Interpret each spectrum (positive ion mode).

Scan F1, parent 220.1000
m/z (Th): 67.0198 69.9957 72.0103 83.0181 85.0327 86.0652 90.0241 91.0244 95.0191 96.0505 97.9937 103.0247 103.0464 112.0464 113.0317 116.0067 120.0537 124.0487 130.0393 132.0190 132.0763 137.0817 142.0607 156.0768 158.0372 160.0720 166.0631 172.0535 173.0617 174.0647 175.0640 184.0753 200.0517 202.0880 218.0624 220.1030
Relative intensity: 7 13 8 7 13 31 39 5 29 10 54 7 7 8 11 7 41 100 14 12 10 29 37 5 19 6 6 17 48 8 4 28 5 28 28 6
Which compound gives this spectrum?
Precursor loses H2O to 202.0880. Formula: undetermined. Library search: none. Eluted at 0.6 min.

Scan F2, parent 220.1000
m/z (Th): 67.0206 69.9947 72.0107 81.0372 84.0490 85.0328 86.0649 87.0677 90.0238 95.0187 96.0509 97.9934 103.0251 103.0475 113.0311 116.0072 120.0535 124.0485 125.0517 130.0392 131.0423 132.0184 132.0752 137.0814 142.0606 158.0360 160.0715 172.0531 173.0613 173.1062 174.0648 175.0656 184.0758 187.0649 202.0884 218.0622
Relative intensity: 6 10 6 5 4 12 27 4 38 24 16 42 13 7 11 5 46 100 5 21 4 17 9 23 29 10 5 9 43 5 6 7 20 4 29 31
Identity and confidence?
Precursor loses H2O to 202.0884. Formula: undetermined. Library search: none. Eluted at 0.6 min.

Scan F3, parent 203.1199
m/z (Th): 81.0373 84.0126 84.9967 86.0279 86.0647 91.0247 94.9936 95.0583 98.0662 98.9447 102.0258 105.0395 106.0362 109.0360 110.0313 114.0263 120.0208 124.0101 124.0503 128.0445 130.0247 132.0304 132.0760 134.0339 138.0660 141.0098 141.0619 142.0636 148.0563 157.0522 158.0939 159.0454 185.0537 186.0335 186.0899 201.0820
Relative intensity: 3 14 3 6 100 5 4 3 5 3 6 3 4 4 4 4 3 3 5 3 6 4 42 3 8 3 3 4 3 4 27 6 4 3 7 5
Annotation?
Formula: undetermined. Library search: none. Eluted at 0.6 min.

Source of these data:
Organism or sample type: Chlorophyllum olivieri
Instrument: impact HD
This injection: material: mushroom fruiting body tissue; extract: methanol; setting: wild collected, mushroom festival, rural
Project: Mount Pisgah Mushrooms 2019 Samples
MassIVE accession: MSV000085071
